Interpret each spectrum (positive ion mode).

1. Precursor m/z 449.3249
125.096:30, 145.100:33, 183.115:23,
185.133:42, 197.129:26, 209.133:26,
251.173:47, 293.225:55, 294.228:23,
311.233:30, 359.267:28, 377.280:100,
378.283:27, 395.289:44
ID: Ion formula C27H45O5+; adduct and structure open. Much of the strong signal is not assigned to this ion. It comes off at 5.3 min.

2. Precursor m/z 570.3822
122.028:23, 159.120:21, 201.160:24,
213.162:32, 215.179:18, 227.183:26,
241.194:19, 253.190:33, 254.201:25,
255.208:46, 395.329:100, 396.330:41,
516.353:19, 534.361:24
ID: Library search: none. Formula: undetermined. Precursor loses 2 H2O to 534.361, 3 H2O to 516.353. It comes off at 4.7 min.

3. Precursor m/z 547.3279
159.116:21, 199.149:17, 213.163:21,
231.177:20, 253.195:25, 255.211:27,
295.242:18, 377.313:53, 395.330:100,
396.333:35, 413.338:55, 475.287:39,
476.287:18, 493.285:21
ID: Ion C28H51O8S+, likely [M+H]+ of C28H50O8S; structure open. It comes off at 5.3 min.

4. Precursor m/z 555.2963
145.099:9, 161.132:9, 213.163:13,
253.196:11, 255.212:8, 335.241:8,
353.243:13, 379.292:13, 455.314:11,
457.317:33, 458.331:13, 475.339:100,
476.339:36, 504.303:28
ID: Tentative composition C27H48NaO8S+. Likely class: Steroids and steroid derivatives. It comes off at 5.2 min.
Peaks:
161.132 C12H17+
213.163 C16H21+
457.317 C25H45O7+
475.339 C27H48NaO5+

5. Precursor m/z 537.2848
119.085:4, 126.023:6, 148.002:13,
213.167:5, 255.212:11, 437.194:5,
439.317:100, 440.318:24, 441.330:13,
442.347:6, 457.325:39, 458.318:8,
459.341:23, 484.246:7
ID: Ion C27H46NaO7S+, likely [M+Na]+ of C27H46O7S; structure open. Likely class: Steroids and steroid derivatives. A better scan would help confirm this. It comes off at 5.4 min.
Peaks:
119.085 C9H11+
213.167 C13H25S+
255.212 C16H31S+
437.194 C21H34NaO6S+
439.317 C27H44NaO3+
441.330 C27H46NaO3+
457.325 C27H46NaO4+

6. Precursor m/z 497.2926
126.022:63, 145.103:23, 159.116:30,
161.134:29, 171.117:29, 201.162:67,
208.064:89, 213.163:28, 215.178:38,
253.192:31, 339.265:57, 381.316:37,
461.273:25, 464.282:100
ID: Ion C27H45O6S+, likely [M+H-2H2O]+ of C27H48O8S; structure open. Likely class: Steroids and steroid derivatives. A better scan would help confirm this. It comes off at 4.9 min.
Chance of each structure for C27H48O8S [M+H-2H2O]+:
CC(COS(=O)(=O)O)C(O)CCC(C)C1CCC2C3C(O)CC4CC(O)CCC4(C)C3CC(O)C12C 0.04
CC(CO)C(CCC(C)C1CCC2C3C(O)CC4CC(O)CCC4(C)C3CC(O)C12C)OS(=O)(=O)O (in silico) 0.03
5b-Cyprinol sulfate, CC(CCCC(CO)COS(=O)(=O)O)C1CCC2C3C(O)CC4CC(O)CCC4(C)C3CC(O)C12C 0.03
something else 0.90
Peaks:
145.103 C8H17S+
159.116 C12H15+
171.117 C13H15+
201.162 C15H21+
213.163 C16H21+
215.178 C16H23+
339.265 C24H35O+
381.316 C24H45OS+
461.273 C27H41O4S+

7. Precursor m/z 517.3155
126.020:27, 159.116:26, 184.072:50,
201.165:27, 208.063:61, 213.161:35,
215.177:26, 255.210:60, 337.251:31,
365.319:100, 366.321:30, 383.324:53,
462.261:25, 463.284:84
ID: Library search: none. Formula: undetermined. Precursor loses 3 H2O to 463.284, C6H12O6 to 337.251. Low-mass fragments fit 159.116 C12H15+. It comes off at 5.5 min.

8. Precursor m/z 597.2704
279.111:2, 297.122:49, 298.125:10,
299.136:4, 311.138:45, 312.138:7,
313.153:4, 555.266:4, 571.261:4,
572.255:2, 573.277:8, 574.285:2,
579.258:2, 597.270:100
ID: Ion C34H37N4O6+, likely [M+H]+ of C34H36N4O6; structure open. Likely class: Tetrapyrroles and derivatives. It comes off at 5.5 min.
Chance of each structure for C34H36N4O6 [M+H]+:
C=CC1=C(C)C(C=c2[nH]c(=Cc3[nH]c(C=C4NC(=O)C(C)=C4C=C)c(C)c3CCC(=O)O)c(CCC(=O)OC)c2C)=NC1=O (in silico) 0.05
C=CC1=C(C)C(C=c2[nH]c(=Cc3[nH]c(C=C4NC(=O)C(C)=C4C=C)c(C)c3CCC(=O)OC)c(CCC(=O)O)c2C)=NC1=O (in silico) 0.05
something else 0.90
Peaks:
297.122 C17H17N2O3+
311.138 C18H19N2O3+
313.153 C18H21N2O3+
597.270 C34H37N4O6+ (precursor)

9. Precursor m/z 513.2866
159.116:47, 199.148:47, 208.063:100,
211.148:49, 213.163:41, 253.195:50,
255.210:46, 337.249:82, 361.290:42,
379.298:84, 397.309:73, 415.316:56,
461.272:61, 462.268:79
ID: Tentative composition C27H45O7S+. It comes off at 4.8 min.

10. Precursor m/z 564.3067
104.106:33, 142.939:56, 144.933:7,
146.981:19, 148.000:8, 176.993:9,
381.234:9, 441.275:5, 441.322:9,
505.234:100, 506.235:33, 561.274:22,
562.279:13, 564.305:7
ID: Tentatively the lipid LPC 20:5 (C28H48NO7P, [M+Na]+). It comes off at 5.6 min.
Peaks:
104.106 C5H14NO+
146.981 C2H5NaO4P+
148.000 C5H3NNaO3+
176.993 C3H7NaO5P+
505.234 C25H39NaO7P+
564.305 C28H48NNaO7P+ (precursor)

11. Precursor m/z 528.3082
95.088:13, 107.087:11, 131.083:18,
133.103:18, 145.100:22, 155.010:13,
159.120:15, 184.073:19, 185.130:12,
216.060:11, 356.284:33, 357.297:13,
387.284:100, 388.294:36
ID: Ion formula C27H47NO7P+; adduct and structure open. A better scan would help confirm this. It comes off at 5.9 min.

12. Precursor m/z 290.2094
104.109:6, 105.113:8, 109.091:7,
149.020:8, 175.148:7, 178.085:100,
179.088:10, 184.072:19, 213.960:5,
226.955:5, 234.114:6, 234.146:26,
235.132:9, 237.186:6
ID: Tentative composition C18H28NO2+. It comes off at 5.7 min.
Peaks:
175.148 C13H19+
178.085 C10H12NO2+
237.186 C15H25O2+

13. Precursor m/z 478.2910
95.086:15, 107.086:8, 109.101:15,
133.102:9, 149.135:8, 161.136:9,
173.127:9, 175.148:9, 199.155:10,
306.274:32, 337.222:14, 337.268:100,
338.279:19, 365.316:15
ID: Ion formula C23H45NO7P+; adduct and structure open. It comes off at 5.7 min.

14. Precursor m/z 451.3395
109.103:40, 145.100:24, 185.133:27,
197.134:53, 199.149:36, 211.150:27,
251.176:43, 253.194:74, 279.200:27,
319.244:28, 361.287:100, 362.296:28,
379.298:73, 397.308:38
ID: Ion formula C27H47O5+; adduct and structure open. It comes off at 5.1 min.

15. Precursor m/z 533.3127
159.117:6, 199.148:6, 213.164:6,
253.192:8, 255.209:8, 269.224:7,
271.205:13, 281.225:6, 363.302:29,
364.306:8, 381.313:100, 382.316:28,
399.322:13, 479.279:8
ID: Ion formula C27H49O8S+; adduct and structure open. Much of the strong signal is not assigned to this ion. It comes off at 5.0 min.

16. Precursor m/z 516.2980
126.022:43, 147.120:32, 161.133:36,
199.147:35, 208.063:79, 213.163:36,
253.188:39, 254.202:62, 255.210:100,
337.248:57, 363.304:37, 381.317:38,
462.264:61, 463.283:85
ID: Ion C26H46NO7S+, likely [M+H]+ of C26H45NO7S; structure open. Likely class: Steroids and steroid derivatives. It comes off at 5.4 min.
Chance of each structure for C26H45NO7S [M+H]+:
CC(CCC(=O)NCCS(=O)(=O)O)C1C(O)CC2C3C(O)CC4CC(O)CCC4(C)C3CCC21C 0.16
CC(CCC(=O)NCCS(=O)(=O)O)C1CCC2C3(O)CCC4CC(O)CCC4(C)C3CC(O)C12C 0.04
something else 0.80
Peaks:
126.022 C2H8NO3S+
147.120 C8H19S+
161.133 C12H17+
199.147 C15H19+
208.063 C7H14NO4S+
213.163 C16H21+
254.202 C19H26+•
255.210 C19H27+
363.304 C24H43S+
381.317 C24H45OS+

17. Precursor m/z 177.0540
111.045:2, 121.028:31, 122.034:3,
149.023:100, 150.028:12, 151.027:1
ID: Tentatively Monoethyl phthalate, CCOC(=O)c1ccccc1C(=O)O (C10H10O4, [M+H-H2O]+). Likely class: Benzene and substituted derivatives. It comes off at 4.9 min.
Chance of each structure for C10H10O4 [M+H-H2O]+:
Monoethyl phthalate, CCOC(=O)c1ccccc1C(=O)O 0.60
something else 0.40
Peaks:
121.028 C7H5O2+
149.023 C8H5O3+

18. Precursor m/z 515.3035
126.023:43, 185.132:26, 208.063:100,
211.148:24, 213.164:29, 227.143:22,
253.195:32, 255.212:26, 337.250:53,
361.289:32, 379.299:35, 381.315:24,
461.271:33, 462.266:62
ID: Tentative composition C27H47O7S+. It comes off at 4.9 min.
Peaks:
185.132 C14H17+
211.148 C16H19+
213.164 C16H21+
227.143 C16H19O+
253.195 C19H25+
337.250 C24H33O+
361.289 C24H41S+
381.315 C24H45OS+
461.271 C27H41O4S+

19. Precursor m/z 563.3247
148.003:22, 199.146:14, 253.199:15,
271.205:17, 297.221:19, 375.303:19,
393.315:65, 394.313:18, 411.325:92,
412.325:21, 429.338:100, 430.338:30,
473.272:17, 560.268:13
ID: Ion C28H51O9S+, likely [M+H]+ of C28H50O9S; structure open. Likely class: Steroids and steroid derivatives. It comes off at 4.7 min.
Chance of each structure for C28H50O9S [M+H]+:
CC(CCC(O)(COS(=O)(=O)O)C(C)C)C1CC(O)C2C3CC(O)C4(O)CC(O)CCC4(C)C3CCC12C 0.06
CC(O)(CCCCC(C)(O)C1CCC2C3C(O)CC4CC(O)CCC4(C)C3CC(O)C21C)COS(=O)(=O)O (in silico) 0.06
CC(CCC(C)C1C(O)C(O)C2C3CC(O)C4(O)CC(O)CCC4(C)C3CCC12C)C(C)COS(=O)(=O)O 0.04
something else 0.84
Peaks:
199.146 C15H19+
253.199 C16H29S+
271.205 C19H27O+
297.221 C21H29O+
393.315 C25H45OS+
411.325 C25H47O2S+
429.338 C25H49O3S+

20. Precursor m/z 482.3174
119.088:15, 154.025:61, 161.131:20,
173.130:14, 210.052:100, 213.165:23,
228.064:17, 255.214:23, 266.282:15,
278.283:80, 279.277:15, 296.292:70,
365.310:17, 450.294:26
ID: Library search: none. Formula: undetermined. Precursor loses CH4O to 450.294. It comes off at 5.9 min.

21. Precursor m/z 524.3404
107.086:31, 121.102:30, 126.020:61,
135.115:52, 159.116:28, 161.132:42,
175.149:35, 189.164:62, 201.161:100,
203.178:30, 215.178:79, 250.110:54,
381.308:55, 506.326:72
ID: Ion formula C29H50NO5S+; adduct and structure open. Likely class: Steroids and steroid derivatives. It comes off at 5.4 min.
Peaks:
107.086 C8H11+
121.102 C9H13+
135.115 C10H15+
159.116 C12H15+
161.132 C12H17+
175.149 C13H19+
189.164 C14H21+
203.178 C15H23+
215.178 C16H23+
250.110 C10H20NO4S+
506.326 C29H48NO4S+

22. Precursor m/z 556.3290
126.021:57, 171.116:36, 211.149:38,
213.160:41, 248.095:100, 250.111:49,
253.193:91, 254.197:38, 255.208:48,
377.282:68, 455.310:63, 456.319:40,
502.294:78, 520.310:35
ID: Ion C29H50NO7S+, likely [M+H]+ of C29H49NO7S; structure open. Likely class: Steroids and steroid derivatives. It comes off at 4.8 min.
Peaks:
126.021 C2H8NO3S+
171.116 C13H15+
211.149 C13H23S+
248.095 C10H18NO4S+
250.111 C10H20NO4S+
253.193 C19H25+
255.208 C19H27+
377.282 C27H37O+
456.319 C29H44O4+•
520.310 C29H46NO5S+

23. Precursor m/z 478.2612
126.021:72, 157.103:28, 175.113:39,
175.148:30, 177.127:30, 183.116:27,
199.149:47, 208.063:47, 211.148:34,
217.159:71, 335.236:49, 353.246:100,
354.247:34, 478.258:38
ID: Ion C26H40NO5S+, likely [M+H]+ of C26H39NO5S; structure open. Likely class: Steroids and steroid derivatives. It comes off at 4.8 min.
Chance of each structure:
CC(CCC(=O)NCCS(=O)(=O)O)C1CCC2C3C=CC4=CC(=O)CCC4(C)C3CCC12C as [M+H]+ (in silico) 0.17
CC(CCC(=O)NCCS(=O)(=O)O)C1CCC2C3C(O)CC4=CC(=O)CCC4(C)C3CCC12C as [M+H-H2O]+ 0.06
something else 0.77
Peaks:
126.021 C2H8NO3S+
175.148 C13H19+
177.127 C12H17O+
183.116 C14H15+
199.149 C15H19+
208.063 C7H14NO4S+
211.148 C16H19+
217.159 C15H21O+
335.236 C24H31O+
353.246 C24H33O2+
478.258 C26H40NO5S+ (precursor)

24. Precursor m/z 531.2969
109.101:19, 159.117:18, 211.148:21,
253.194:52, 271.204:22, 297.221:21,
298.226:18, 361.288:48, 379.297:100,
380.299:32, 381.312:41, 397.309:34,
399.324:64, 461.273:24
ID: Tentative composition C27H47O8S+. Much of the strong signal is not assigned to this ion. It comes off at 4.8 min.

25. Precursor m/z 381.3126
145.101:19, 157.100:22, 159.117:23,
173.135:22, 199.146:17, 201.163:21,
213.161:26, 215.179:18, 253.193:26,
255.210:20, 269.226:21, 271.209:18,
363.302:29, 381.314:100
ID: Tentative composition C27H41O+. May be an in-source fragment. It comes off at 5.0 min.
Peaks:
145.101 C11H13+
157.100 C12H13+
159.117 C12H15+
199.146 C15H19+
201.163 C15H21+
215.179 C16H23+
253.193 C19H25+
255.210 C19H27+
269.226 C20H29+
363.302 C27H39+
381.314 C27H41O+ (precursor)

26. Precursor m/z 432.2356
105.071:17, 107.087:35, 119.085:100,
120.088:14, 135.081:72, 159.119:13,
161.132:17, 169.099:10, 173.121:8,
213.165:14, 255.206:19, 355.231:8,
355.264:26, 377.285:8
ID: Ion formula C24H34NO6+; adduct and structure open. It comes off at 5.4 min.

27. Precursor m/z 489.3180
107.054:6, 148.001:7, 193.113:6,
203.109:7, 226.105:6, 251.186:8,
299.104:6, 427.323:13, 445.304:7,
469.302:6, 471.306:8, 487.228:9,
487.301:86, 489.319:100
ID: Tentative composition C27H46NaO6+. A better scan would help confirm this. It comes off at 5.2 min.

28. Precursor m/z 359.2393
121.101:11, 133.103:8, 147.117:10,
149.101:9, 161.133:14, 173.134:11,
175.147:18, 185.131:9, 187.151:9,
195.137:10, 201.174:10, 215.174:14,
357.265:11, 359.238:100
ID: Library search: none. Formula: undetermined. Low-mass fragments fit 161.133 C12H17+, 147.117 C11H15+, 121.101 C9H13+. It comes off at 5.6 min.

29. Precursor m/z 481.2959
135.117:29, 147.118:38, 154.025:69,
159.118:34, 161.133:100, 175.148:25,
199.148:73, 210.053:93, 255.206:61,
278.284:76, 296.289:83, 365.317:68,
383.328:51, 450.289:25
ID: Ion C27H45O5S+, likely [M+H-2H2O]+ of C27H48O7S; structure open. Likely class: Steroids and steroid derivatives. A better scan would help confirm this. It comes off at 5.8 min.
Peaks:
135.117 C10H15+
147.118 C11H15+
154.025 C7H6O4+•
161.133 C12H17+
175.148 C13H19+
199.148 C15H19+
210.053 C10H10O5+•
383.328 C27H43O+

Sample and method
Source given for the study: animalia
Instrument: maXis
Preparation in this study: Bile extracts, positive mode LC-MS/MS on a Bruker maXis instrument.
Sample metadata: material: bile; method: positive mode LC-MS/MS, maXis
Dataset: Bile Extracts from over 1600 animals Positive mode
